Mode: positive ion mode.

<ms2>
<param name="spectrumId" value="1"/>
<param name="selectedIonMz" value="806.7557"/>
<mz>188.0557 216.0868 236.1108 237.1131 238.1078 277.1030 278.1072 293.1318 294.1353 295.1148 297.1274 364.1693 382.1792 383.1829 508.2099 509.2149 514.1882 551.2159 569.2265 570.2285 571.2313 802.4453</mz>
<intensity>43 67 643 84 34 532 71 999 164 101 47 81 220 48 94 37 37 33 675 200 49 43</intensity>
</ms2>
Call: Ion formula probably C51H100NO5+. Observed at 527 s.

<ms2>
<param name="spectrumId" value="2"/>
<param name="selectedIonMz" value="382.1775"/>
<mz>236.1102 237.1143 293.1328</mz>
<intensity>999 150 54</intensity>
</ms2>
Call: [M+H]+ of C18H27N3O4S; probably Lipothiazole B, CCCCCCCc1nc(C=CC(=O)NCC(=O)NC(C)C(=O)O)cs1 or a near isomer. Class: Carboxylic acids and derivatives. Observed at 575 s.
Structure candidates for C18H27N3O4S [M+H]+, most likely first: Lipothiazole B, CCCCCCCc1nc(C=CC(=O)NCC(=O)NC(C)C(=O)O)cs1: 0.22; other: 0.78
Fragment ions: 236.1102 = C13H18NOS+; 293.1328 = C15H21N2O2S+ loss of C3H7NO2

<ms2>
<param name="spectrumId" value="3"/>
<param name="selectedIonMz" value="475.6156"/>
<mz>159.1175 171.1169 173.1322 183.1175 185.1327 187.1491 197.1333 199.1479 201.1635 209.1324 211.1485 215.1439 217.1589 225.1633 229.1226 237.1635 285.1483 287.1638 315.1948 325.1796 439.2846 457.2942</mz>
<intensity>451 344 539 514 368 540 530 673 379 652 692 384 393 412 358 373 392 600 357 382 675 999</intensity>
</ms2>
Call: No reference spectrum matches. No confident formula. Fragments with one fitting formula: 173.1322 C13H17+, 171.1169 C13H15+, 159.1175 C12H15+. Observed at 794 s.

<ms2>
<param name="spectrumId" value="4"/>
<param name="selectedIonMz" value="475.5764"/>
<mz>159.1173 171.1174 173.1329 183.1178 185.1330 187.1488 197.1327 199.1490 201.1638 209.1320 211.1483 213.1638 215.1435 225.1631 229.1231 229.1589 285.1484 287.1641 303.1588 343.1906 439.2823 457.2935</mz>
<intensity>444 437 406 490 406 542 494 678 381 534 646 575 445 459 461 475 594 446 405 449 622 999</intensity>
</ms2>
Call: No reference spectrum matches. No confident formula. Fragments with one fitting formula: 173.1329 C13H17+, 171.1174 C13H15+, 159.1173 C12H15+. Observed at 797 s.

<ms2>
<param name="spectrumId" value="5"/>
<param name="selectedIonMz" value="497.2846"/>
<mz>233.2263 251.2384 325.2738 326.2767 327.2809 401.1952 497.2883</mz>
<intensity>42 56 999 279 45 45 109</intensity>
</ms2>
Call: A weak lead: LPG 17:1, C23H45O9P, [M+H]+. Observed at 802 s.
Fragment ions: 233.2263 = C17H29+; 251.2384 = C17H31O+; 325.2738 = C20H37O3+; 401.1952 = C16H34O9P+ loss of C7H12; 497.2883 = precursor

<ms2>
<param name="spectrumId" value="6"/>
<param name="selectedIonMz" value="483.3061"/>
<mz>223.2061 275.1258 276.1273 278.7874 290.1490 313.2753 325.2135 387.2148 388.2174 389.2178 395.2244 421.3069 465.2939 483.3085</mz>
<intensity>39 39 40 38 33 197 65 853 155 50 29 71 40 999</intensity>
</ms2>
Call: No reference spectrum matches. Formula candidates: C25H43N2O7+ (score 0.28, explains 80%). Observed at 881 s.

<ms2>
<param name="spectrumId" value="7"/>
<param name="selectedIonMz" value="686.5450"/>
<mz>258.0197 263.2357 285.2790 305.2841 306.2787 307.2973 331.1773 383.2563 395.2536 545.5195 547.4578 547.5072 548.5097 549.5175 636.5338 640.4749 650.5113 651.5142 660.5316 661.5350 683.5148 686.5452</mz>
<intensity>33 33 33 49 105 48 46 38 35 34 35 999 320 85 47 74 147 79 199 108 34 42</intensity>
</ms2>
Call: Reads as inorganic or metal-containing ion. Observed at 1038 s.

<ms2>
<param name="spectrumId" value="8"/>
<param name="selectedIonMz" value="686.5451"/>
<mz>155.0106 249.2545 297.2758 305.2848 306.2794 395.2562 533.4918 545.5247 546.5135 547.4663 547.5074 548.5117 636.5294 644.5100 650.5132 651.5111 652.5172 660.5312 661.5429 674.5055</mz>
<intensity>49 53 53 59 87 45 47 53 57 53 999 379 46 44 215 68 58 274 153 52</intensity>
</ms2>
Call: Reads as inorganic or metal-containing ion. Observed at 1064 s.

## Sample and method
Organism or sample type: Sorangium cellulosum
Instrument: maXis 4G
Study design: Method development for SPL-MS2, a data acquisition approach for LC-MS2 of myxobacterial extracts, compared with standard auto-MS2. Two Sorangium cellulosum strains were grown in several media, and extracts pooled from three biological replicates were measured in technical triplicate, together with medium blanks.
Sample metadata: strain: So ceGT47; method: SPL-MS2; extract: culture extract; medium: P medium
Title: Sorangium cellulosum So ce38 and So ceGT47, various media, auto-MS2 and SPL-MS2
